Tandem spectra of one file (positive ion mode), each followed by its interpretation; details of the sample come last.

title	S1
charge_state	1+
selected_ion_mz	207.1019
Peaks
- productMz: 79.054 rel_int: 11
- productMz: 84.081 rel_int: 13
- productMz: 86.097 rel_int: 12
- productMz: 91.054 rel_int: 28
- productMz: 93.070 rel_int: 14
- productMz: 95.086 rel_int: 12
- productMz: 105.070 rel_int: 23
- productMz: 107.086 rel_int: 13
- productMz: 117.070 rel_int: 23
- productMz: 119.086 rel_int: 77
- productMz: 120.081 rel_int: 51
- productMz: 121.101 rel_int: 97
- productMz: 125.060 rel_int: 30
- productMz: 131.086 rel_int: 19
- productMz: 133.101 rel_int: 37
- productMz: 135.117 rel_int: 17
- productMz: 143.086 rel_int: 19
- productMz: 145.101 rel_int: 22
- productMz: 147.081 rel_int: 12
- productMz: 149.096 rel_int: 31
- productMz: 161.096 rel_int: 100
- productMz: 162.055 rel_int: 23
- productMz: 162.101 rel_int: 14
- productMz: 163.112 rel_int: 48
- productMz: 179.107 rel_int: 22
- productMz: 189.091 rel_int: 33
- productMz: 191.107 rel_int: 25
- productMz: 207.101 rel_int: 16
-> Losses from the precursor: H2O to 189.091, CO2 to 163.112, CH2O2 to 161.096, C2H2O3 to 133.101. Small ions: 145.101 C11H13+, 143.086 C11H11+, 135.117 C10H15+, 133.101 C10H13+, 131.086 C10H11+, 119.086 C9H11+, 117.070 C9H9+, 107.086 C8H11+, 105.070 C8H9+, 95.086 C7H11+, 93.070 C7H9+, 91.054 C7H7+, 86.097 C5H12N+, 84.081 C5H10N+, 79.054 C6H7+. Often a marker: 91.054 (benzyl or tropylium); isomers are possible. Formula: undetermined. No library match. Observed at 2.3 min.

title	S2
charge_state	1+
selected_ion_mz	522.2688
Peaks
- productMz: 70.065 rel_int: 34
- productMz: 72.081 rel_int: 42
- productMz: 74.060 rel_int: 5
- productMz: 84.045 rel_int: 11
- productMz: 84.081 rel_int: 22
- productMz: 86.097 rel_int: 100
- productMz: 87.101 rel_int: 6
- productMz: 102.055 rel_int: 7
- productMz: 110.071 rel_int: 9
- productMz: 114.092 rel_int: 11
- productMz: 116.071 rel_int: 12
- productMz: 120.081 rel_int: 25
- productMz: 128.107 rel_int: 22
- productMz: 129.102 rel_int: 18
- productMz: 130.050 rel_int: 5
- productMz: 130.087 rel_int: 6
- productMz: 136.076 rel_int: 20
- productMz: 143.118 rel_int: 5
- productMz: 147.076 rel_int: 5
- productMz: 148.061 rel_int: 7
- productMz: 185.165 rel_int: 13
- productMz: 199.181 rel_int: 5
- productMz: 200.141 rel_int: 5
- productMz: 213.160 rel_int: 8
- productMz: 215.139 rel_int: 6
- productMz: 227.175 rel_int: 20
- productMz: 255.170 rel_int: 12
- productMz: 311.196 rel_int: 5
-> Best ion formula, uncertain: C27H40NO9+. This spectrum alone may not be enough to confirm it. Observed at 2.2 min.

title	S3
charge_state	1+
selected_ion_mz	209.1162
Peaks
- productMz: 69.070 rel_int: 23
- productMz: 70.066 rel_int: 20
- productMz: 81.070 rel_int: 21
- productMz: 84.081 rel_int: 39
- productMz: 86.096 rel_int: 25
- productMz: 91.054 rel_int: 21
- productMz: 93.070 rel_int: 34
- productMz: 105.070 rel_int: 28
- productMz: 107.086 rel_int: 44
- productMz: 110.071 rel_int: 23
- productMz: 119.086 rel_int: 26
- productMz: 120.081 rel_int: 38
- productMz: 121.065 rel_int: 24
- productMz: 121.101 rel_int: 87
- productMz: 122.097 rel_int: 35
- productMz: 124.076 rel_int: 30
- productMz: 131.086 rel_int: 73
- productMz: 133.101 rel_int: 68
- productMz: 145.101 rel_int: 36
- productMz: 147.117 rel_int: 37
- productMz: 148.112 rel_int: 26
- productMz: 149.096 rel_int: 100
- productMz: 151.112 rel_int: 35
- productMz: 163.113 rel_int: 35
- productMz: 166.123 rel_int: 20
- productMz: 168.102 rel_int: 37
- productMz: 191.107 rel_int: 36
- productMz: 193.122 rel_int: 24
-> Losses from the precursor: H2O to 191.107, C2H4O2 to 149.096, CH2O2 + H2O to 145.101. Small ions: 148.112 C10H14N+, 147.117 C11H15+, 145.101 C11H13+, 133.101 C10H13+, 131.086 C10H11+, 119.086 C9H11+, 107.086 C8H11+, 105.070 C8H9+, 93.070 C7H9+, 91.054 C7H7+, 86.096 C5H12N+, 84.081 C5H10N+, 81.070 C6H9+, 70.066 C4H8N+, 69.070 C5H9+. Often a marker: 91.054 (benzyl or tropylium), 86.096 (leucine or isoleucine immonium), 84.081 (lysine or pipecolate immonium); isomers are possible. Formula: undetermined. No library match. Observed at 2.2 min.

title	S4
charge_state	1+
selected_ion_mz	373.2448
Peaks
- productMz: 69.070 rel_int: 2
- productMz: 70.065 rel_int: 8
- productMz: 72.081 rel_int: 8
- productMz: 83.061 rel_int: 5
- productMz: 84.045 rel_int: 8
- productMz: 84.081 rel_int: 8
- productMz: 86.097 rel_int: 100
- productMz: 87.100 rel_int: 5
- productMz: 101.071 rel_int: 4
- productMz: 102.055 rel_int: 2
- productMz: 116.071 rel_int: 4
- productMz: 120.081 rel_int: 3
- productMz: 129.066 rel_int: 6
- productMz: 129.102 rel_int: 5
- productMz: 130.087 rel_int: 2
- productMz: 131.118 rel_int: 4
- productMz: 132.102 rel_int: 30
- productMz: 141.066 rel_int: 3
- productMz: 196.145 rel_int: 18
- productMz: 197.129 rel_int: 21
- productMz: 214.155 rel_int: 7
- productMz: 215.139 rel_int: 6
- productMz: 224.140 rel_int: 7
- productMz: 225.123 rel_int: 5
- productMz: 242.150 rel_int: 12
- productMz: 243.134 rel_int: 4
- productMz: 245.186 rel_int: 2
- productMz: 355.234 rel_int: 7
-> Tentatively Gln-Leu-Ile, CCC(C)C(NC(=O)C(CC(C)C)NC(=O)C(N)CCC(N)=O)C(=O)O or a related isomer (C17H32N4O5, [M+H]+). Class: Carboxylic acids and derivatives. Observed at 2.2 min.
Fragment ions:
  m/z 70.065 C4H8N+
  m/z 72.081 C4H10N+
  m/z 83.061 C4H7N2+
  m/z 84.045 C4H6NO+
  m/z 84.081 C5H10N+
  m/z 86.097 C5H12N+
  m/z 101.071 C4H9N2O+
  m/z 116.071 C5H10NO2+
  m/z 129.066 C5H9N2O2+
  m/z 129.102 C6H13N2O+
  m/z 131.118 C6H15N2O+
  m/z 132.102 C6H14NO2+
  m/z 196.145 C10H18N3O+ (C7H15NO4 lost)
  m/z 197.129 C10H17N2O2+ (C7H16N2O3 lost)
  m/z 214.155 C10H20N3O2+ (C7H13NO3 lost)
  m/z 215.139 C10H19N2O3+ (C7H14N2O2 lost)
  m/z 224.140 C11H18N3O2+ (C6H15NO3 lost)
  m/z 225.123 C11H17N2O3+ (C6H16N2O2 lost)
  m/z 242.150 C11H20N3O3+ (C6H13NO2 lost)
  m/z 355.234 C17H31N4O4+ (H2O lost)

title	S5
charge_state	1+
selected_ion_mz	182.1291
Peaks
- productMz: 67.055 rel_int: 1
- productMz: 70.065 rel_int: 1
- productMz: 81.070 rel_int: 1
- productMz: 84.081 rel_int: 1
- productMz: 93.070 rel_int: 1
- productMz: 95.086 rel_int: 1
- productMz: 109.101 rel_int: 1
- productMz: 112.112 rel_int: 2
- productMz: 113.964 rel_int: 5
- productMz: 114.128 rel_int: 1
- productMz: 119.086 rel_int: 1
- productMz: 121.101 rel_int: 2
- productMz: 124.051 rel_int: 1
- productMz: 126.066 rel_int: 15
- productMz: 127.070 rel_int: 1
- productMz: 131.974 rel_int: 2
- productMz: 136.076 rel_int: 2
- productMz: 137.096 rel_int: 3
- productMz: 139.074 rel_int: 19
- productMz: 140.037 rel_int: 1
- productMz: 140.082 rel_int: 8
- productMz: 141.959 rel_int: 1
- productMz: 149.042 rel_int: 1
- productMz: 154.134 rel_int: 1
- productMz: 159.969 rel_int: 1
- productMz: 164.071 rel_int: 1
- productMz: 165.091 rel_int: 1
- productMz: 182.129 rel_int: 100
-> Ion C9H16N3O+, likely [M+H]+ of C9H15N3O; structure open. Observed at 2.2 min.
Fragment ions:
  m/z 70.065 C4H8N+ (C5H8N2O lost)
  m/z 81.070 C6H9+ (C3H7N3O lost)
  m/z 84.081 C5H10N+ (C4H6N2O lost)
  m/z 95.086 C7H11+ (C2H5N3O lost)
  m/z 109.101 C8H13+ (CH3N3O lost)
  m/z 112.112 C7H14N+ (C2H2N2O lost)
  m/z 114.128 C7H16N+ (C2N2O lost)
  m/z 124.051 C5H6N3O+ (C4H10 lost)
  m/z 126.066 C5H8N3O+ (C4H8 lost)
  m/z 136.076 C8H10NO+ (CH6N2 lost)
  m/z 139.074 C6H9N3O+•
  m/z 140.082 C6H10N3O+ (C3H6 lost)
  m/z 154.134 C8H16N3+ (CO lost)
  m/z 182.129 C9H16N3O+ (precursor)

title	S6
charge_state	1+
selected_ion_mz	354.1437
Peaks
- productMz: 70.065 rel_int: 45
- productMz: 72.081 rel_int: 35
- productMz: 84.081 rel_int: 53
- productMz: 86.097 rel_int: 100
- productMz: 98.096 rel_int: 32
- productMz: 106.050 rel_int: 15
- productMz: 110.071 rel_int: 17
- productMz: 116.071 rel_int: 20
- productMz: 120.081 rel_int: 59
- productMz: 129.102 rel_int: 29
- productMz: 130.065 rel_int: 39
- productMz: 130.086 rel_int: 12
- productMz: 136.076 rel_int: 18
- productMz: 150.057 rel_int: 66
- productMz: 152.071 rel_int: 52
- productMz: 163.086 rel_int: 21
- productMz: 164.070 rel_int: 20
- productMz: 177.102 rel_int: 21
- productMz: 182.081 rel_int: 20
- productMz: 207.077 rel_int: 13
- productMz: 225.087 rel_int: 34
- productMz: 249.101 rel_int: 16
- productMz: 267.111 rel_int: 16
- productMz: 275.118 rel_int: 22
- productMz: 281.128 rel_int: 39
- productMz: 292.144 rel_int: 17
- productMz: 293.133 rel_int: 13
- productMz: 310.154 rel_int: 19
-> Ion C19H20N3O4+, likely [M+H]+ of C19H19N3O4; structure open. A better scan would help confirm this. Observed at 2.2 min.
Fragment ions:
  m/z 70.065 C4H8N+
  m/z 72.081 C4H10N+
  m/z 84.081 C5H10N+
  m/z 86.097 C5H12N+
  m/z 98.096 C6H12N+
  m/z 106.050 C3H8NO3+
  m/z 110.071 C5H8N3+
  m/z 116.071 C5H10NO2+
  m/z 120.081 C8H10N+
  m/z 129.102 C6H13N2O+
  m/z 130.065 C9H8N+
  m/z 130.086 C6H12NO2+
  m/z 136.076 C8H10NO+
  m/z 152.071 C8H10NO2+
  m/z 163.086 C9H11N2O+ (C10H9NO3 lost)
  m/z 164.070 C9H10NO2+ (C10H10N2O2 lost)
  m/z 177.102 C10H13N2O+ (C9H7NO3 lost)
  m/z 182.081 C9H12NO3+ (C10H8N2O lost)
  m/z 207.077 C10H11N2O3+ (C9H9NO lost)
  m/z 225.087 C10H13N2O4+ (C9H7N lost)
  m/z 249.101 C16H13N2O+ (C3H7NO3 lost)
  m/z 267.111 C16H15N2O2+ (C3H5NO2 lost)
  m/z 275.118 C18H15N2O+ (CH5NO3 lost)
  m/z 281.128 C17H17N2O2+ (C2H3NO2 lost)
  m/z 292.144 C18H18N3O+ (CH2O3 lost)
  m/z 310.154 C18H20N3O2+ (CO2 lost)
Structure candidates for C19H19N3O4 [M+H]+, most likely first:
  Cc1ncc(CO)c(C2NC(C(=O)O)Cc3c2[nH]c2ccccc32)c1O 33%
  Cc1ncc(CO)c(C=NC(Cc2c[nH]c3ccccc23)C(=O)O)c1O 7%
  not listed 60%

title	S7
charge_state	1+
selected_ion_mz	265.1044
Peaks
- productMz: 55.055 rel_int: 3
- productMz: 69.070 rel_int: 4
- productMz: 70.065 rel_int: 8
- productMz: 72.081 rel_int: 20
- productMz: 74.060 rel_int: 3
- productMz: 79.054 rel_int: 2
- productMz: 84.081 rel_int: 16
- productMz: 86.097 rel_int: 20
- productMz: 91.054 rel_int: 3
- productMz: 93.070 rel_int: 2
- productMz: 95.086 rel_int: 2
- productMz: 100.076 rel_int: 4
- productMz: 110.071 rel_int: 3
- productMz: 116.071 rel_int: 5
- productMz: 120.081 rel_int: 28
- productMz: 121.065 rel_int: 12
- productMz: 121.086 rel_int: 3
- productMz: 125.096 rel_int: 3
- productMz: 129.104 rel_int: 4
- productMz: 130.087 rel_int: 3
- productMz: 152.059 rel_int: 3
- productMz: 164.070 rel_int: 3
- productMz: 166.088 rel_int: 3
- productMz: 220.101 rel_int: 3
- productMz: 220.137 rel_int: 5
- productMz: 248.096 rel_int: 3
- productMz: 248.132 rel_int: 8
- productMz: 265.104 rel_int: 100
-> Small ions: 120.081 C8H10N+, 116.071 C5H10NO2+, 95.086 C7H11+, 93.070 C7H9+, 91.054 C7H7+, 86.097 C5H12N+, 84.081 C5H10N+, 79.054 C6H7+, 74.060 C3H8NO+, 72.081 C4H10N+, 70.065 C4H8N+, 69.070 C5H9+, 55.055 C4H7+. Often a marker: 120.081 (phenylalanine immonium), 86.097 (leucine or isoleucine immonium), 84.081 (lysine or pipecolate immonium); isomers are possible. Formula: undetermined. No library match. Observed at 2.3 min.

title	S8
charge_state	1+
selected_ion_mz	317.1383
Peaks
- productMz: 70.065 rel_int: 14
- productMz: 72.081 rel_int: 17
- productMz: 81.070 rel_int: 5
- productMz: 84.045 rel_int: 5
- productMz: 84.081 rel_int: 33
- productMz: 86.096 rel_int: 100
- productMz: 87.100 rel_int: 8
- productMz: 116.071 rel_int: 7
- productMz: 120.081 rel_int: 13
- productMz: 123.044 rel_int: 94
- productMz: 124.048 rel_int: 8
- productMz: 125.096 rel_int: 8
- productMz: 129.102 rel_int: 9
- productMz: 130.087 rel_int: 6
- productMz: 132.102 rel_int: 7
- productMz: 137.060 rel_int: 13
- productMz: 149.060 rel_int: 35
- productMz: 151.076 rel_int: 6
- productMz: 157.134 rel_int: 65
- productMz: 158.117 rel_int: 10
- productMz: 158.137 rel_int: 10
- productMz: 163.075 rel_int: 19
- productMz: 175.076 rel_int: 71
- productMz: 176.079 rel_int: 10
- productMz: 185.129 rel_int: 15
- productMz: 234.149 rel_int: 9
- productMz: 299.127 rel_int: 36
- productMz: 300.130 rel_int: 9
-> Losses from the precursor: H2O to 299.127. Small ions: 120.081 C8H10N+, 116.071 C5H10NO2+, 86.096 C5H12N+, 84.081 C5H10N+, 84.045 C4H6NO+, 81.070 C6H9+, 72.081 C4H10N+, 70.065 C4H8N+. Often a marker: 86.096 (leucine or isoleucine immonium), 84.081 (lysine or pipecolate immonium); isomers are possible. Formula candidates: C12H22N4O4P+ (score 0.18, explains 91%). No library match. Observed at 2.2 min.

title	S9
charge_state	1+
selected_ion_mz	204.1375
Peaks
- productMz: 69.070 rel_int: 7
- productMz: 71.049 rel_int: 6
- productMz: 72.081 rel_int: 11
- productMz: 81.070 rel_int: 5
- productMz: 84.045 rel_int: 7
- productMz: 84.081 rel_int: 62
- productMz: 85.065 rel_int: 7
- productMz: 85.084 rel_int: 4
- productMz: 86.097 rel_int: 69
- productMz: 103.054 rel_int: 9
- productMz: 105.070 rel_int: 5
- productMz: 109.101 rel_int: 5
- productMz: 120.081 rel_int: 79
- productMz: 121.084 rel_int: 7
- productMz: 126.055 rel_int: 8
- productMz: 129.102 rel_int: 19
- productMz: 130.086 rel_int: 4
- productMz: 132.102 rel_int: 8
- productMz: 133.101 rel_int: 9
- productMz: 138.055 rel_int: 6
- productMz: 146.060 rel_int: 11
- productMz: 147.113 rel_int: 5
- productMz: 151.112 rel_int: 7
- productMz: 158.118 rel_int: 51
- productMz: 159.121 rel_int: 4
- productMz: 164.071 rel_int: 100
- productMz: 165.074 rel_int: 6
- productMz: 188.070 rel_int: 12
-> Best ion formula, uncertain: C13H18NO+. This spectrum alone may not be enough to confirm it. Observed at 2.2 min.
Fragment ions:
  m/z 69.070 C5H9+ (C8H9NO lost)
  m/z 71.049 C4H7O+ (C9H11N lost)
  m/z 72.081 C4H10N+ (C9H8O lost)
  m/z 81.070 C6H9+ (C7H9NO lost)
  m/z 84.045 C4H6NO+ (C9H12 lost)
  m/z 84.081 C5H10N+ (C8H8O lost)
  m/z 85.065 C5H9O+ (C8H9N lost)
  m/z 86.097 C5H12N+ (C8H6O lost)
  m/z 103.054 C8H7+ (C5H11NO lost)
  m/z 105.070 C8H9+ (C5H9NO lost)
  m/z 109.101 C8H13+ (C5H5NO lost)
  m/z 120.081 C8H10N+ (C5H8O lost)
  m/z 133.101 C10H13+ (C3H5NO lost)
  m/z 146.060 C9H8NO+ (C4H10 lost)
  m/z 151.112 C10H15O+ (C3H3N lost)

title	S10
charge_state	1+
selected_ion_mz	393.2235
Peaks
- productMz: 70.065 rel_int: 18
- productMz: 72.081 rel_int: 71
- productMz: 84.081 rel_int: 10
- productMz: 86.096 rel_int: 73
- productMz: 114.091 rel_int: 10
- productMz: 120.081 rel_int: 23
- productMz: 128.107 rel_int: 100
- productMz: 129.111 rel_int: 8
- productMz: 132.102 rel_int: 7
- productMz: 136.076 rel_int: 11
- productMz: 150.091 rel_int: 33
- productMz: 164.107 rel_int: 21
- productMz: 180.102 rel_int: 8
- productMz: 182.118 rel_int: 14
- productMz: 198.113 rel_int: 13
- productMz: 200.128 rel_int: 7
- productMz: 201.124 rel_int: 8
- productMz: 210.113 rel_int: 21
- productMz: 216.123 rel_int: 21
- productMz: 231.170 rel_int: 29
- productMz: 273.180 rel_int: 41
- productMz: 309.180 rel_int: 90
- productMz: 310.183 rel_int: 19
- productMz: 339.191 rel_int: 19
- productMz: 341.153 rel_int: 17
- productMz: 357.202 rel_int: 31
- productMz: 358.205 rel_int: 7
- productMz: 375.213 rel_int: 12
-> Ion C17H33N2O8+, likely [M+H]+ of C17H32N2O8; structure open. Class: Carboxylic acids and derivatives. Observed at 2.2 min.
Fragment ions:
  m/z 70.065 C4H8N+
  m/z 72.081 C4H10N+
  m/z 84.081 C5H10N+
  m/z 86.096 C5H12N+
  m/z 114.091 C6H12NO+
  m/z 120.081 C8H10N+
  m/z 128.107 C7H14NO+
  m/z 132.102 C6H14NO2+
  m/z 136.076 C8H10NO+
  m/z 150.091 C9H12NO+
  m/z 164.107 C10H14NO+
  m/z 180.102 C10H14NO2+
  m/z 182.118 C10H16NO2+
  m/z 198.113 C10H16NO3+ (C7H17NO5 lost)
  m/z 200.128 C10H18NO3+ (C7H15NO5 lost)
  m/z 201.124 C9H17N2O3+ (C8H16O5 lost)
  m/z 210.113 C11H16NO3+ (C6H17NO5 lost)
  m/z 216.123 C10H18NO4+ (C7H15NO4 lost)
  m/z 231.170 C11H23N2O3+ (C6H10O5 lost)
  m/z 273.180 C13H25N2O4+ (C4H8O4 lost)
  m/z 309.180 C16H25N2O4+ (CH8O4 lost)
  m/z 339.191 C17H27N2O5+ (3 H2O lost)
  m/z 357.202 C17H29N2O6+ (2 H2O lost)
  m/z 375.213 C17H31N2O7+ (H2O lost)

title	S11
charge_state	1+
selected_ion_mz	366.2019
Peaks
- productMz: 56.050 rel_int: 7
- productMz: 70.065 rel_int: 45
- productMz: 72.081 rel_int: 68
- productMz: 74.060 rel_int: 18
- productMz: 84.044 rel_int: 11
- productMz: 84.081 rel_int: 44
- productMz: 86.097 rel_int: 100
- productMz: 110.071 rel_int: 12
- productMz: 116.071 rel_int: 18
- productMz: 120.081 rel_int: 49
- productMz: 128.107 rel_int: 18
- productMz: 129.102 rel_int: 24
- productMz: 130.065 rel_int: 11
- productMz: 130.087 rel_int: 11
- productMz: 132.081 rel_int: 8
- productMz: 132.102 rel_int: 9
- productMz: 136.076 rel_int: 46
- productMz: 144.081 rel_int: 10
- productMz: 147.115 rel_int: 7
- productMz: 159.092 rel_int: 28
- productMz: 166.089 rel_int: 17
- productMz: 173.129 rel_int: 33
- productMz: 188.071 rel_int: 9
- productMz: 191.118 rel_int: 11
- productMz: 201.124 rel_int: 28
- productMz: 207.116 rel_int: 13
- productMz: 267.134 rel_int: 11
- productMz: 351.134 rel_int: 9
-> Tentatively Ser-Ile-Phe, CCC(C)C(NC(=O)C(N)CO)C(=O)NC(Cc1ccccc1)C(=O)O or a related isomer (C18H27N3O5, [M+H]+). Class: Polypeptides. Observed at 2.2 min.
Fragment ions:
  m/z 56.050 C3H6N+
  m/z 70.065 C4H8N+
  m/z 72.081 C4H10N+
  m/z 74.060 C3H8NO+
  m/z 84.044 C4H6NO+
  m/z 84.081 C5H10N+
  m/z 86.097 C5H12N+
  m/z 110.071 C5H8N3+
  m/z 116.071 C5H10NO2+
  m/z 120.081 C8H10N+
  m/z 128.107 C7H14NO+
  m/z 129.102 C6H13N2O+
  m/z 130.065 C9H8N+
  m/z 130.087 C6H12NO2+
  m/z 132.081 C9H10N+
  m/z 132.102 C6H14NO2+
  m/z 136.076 C8H10NO+
  m/z 144.081 C10H10N+
  m/z 159.092 C10H11N2+
  m/z 173.129 C8H17N2O2+ (C10H11NO3 lost)
  m/z 188.071 C11H10NO2+ (C7H18N2O3 lost)
  m/z 191.118 C11H15N2O+ (C7H13NO4 lost)
  m/z 201.124 C9H17N2O3+ (C9H11NO2 lost)
  m/z 207.116 C16H15+ (C2H13N3O5 lost)
  m/z 267.134 C13H19N2O4+ (C5H9NO lost)

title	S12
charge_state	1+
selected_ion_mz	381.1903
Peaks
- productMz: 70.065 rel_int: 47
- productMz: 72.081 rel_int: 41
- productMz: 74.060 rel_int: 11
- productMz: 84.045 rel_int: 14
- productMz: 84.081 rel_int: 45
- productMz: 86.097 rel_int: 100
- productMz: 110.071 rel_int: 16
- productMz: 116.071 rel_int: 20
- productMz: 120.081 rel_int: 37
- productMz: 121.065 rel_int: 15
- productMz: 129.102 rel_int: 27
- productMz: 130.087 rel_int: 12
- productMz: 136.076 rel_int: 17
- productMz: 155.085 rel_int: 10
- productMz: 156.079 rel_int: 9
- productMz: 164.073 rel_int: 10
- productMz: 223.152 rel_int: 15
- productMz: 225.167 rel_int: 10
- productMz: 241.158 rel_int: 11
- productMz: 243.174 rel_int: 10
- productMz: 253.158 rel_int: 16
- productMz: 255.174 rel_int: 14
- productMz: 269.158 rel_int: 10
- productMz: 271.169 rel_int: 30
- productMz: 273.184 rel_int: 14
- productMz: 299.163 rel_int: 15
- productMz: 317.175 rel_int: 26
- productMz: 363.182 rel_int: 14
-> Losses from the precursor: H2O to 363.182, CH2O2 + H2O to 317.175. Small ions: 155.085 C12H11+, 120.081 C8H10N+, 116.071 C5H10NO2+, 86.097 C5H12N+, 84.081 C5H10N+, 84.045 C4H6NO+, 74.060 C3H8NO+, 72.081 C4H10N+, 70.065 C4H8N+. Often a marker: 120.081 (phenylalanine immonium), 86.097 (leucine or isoleucine immonium), 84.081 (lysine or pipecolate immonium); isomers are possible. Formula: undetermined. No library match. Observed at 2.3 min.

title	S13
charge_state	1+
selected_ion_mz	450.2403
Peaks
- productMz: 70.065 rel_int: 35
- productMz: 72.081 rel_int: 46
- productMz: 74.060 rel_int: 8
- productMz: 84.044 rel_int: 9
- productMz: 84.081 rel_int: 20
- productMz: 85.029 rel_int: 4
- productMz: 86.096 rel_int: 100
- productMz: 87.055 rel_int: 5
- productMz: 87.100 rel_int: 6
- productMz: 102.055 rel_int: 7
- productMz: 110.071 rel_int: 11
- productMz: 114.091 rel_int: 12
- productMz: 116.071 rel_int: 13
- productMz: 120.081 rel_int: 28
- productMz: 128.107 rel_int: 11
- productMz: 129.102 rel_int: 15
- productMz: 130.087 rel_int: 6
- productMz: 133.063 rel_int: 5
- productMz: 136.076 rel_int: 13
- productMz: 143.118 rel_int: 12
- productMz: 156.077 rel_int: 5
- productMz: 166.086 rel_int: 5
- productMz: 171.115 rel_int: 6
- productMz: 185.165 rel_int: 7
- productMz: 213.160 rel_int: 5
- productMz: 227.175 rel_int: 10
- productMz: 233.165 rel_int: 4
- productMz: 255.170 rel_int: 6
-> Small ions: 120.081 C8H10N+, 116.071 C5H10NO2+, 102.055 C4H8NO2+, 87.055 C3H7N2O+, 86.096 C5H12N+, 84.081 C5H10N+, 84.044 C4H6NO+, 74.060 C3H8NO+, 72.081 C4H10N+, 70.065 C4H8N+. Often a marker: 120.081 (phenylalanine immonium), 86.096 (leucine or isoleucine immonium), 84.081 (lysine or pipecolate immonium); isomers are possible. Formula: undetermined. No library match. Observed at 2.2 min.

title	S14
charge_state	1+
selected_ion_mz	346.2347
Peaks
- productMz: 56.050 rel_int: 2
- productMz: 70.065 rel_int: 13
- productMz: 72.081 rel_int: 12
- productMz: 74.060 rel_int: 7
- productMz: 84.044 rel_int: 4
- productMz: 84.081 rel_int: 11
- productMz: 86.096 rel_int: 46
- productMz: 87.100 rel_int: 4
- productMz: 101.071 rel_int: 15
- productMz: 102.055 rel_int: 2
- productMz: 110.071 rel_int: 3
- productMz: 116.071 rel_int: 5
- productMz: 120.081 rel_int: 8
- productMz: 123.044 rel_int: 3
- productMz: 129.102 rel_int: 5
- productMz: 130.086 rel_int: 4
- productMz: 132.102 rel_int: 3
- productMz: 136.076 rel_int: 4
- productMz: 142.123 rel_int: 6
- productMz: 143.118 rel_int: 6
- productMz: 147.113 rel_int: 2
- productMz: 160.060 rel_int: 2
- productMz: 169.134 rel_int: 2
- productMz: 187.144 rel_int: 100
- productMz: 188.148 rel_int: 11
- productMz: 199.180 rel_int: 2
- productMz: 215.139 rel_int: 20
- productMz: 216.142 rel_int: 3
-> Tentatively Thr-Leu-Ile, CCC(C)C(NC(=O)C(CC(C)C)NC(=O)C(N)C(C)O)C(=O)O or a related isomer (C16H31N3O5, [M+H]+). Class: Polypeptides. Observed at 2.2 min.
Fragment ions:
  m/z 70.065 C4H8N+
  m/z 72.081 C4H10N+
  m/z 74.060 C3H8NO+
  m/z 84.044 C4H6NO+
  m/z 84.081 C5H10N+
  m/z 86.096 C5H12N+
  m/z 101.071 C4H9N2O+
  m/z 116.071 C5H10NO2+
  m/z 120.081 C8H10N+
  m/z 129.102 C6H13N2O+
  m/z 130.086 C6H12NO2+
  m/z 142.123 C8H16NO+
  m/z 143.118 C7H15N2O+
  m/z 187.144 C9H19N2O2+ (C7H13NO3 lost)
  m/z 215.139 C10H19N2O3+ (C6H13NO2 lost)
Structure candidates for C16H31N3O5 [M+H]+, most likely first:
  Thr-Ile-Ile, CCC(C)C(NC(=O)C(NC(=O)C(N)C(C)O)C(C)CC)C(=O)O 13%
  Thr-Ile-Leu, CCC(C)C(NC(=O)C(N)C(C)O)C(=O)NC(CC(C)C)C(=O)O 7%
  Thr-Leu-Ile, CCC(C)C(NC(=O)C(CC(C)C)NC(=O)C(N)C(C)O)C(=O)O 5%
  not listed 75%

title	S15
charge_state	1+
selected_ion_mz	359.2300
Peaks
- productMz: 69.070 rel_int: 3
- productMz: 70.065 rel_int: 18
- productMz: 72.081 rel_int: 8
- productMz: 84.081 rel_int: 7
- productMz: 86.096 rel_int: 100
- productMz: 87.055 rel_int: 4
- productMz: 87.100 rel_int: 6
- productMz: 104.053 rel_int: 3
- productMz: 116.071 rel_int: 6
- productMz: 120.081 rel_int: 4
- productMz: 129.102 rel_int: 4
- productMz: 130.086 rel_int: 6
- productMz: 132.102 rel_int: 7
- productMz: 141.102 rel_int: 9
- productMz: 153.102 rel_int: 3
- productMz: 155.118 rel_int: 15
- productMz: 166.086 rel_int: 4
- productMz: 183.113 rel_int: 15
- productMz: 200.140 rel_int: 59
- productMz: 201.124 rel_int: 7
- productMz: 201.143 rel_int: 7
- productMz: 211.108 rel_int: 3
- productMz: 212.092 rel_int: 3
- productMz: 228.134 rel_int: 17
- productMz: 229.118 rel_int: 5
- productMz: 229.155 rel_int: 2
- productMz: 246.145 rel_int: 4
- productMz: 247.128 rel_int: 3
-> Tentatively Leu-Asn-Ile, CCC(C)C(NC(=O)C(CC(N)=O)NC(=O)C(N)CC(C)C)C(=O)O or a related isomer (C16H30N4O5, [M+H]+). Observed at 2.2 min.
Fragment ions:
  m/z 70.065 C4H8N+
  m/z 72.081 C4H10N+
  m/z 84.081 C5H10N+
  m/z 86.096 C5H12N+
  m/z 87.055 C3H7N2O+
  m/z 116.071 C5H10NO2+
  m/z 129.102 C6H13N2O+
  m/z 130.086 C6H12NO2+
  m/z 132.102 C6H14NO2+
  m/z 141.102 C7H13N2O+
  m/z 155.118 C8H15N2O+
  m/z 183.113 C9H15N2O2+ (C7H16N2O3 lost)
  m/z 200.140 C9H18N3O2+ (C7H13NO3 lost)
  m/z 201.124 C9H17N2O3+ (C7H14N2O2 lost)
  m/z 228.134 C10H18N3O3+ (C6H13NO2 lost)
  m/z 229.118 C10H17N2O4+ (C6H14N2O lost)
  m/z 246.145 C10H20N3O4+ (C6H11NO lost)
Structure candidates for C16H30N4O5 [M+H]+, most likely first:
  Leu-Asn-Ile, CCC(C)C(NC(=O)C(CC(N)=O)NC(=O)C(N)CC(C)C)C(=O)O 17%
  Ile-Asn-Ile, CCC(C)C(N)C(=O)NC(CC(N)=O)C(=O)NC(C(=O)O)C(C)CC 12%
  Ile-Asn-Leu, CCC(C)C(N)C(=O)NC(CC(N)=O)C(=O)NC(CC(C)C)C(=O)O 7%
  Leu-Asn-Leu, CC(C)CC(N)C(=O)NC(CC(N)=O)C(=O)NC(CC(C)C)C(=O)O 6%
  not listed 58%

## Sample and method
Sample origin: Mus musculus
Mass spectrometer: Q-Exactive
Preparation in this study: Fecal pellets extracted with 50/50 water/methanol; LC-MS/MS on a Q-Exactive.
Sample: cage: 3; latitude and longitude as deposited: 32.84 N, 117.26 W; treatment: room air control; extract: 50/50 water/methanol; setting: On counter; time: collection 1; genotype: LDLR knockout; medium: high-fat diet; dose: 8 weeks; material: feces
Project: Mouse Fecal Metabolites
Accession: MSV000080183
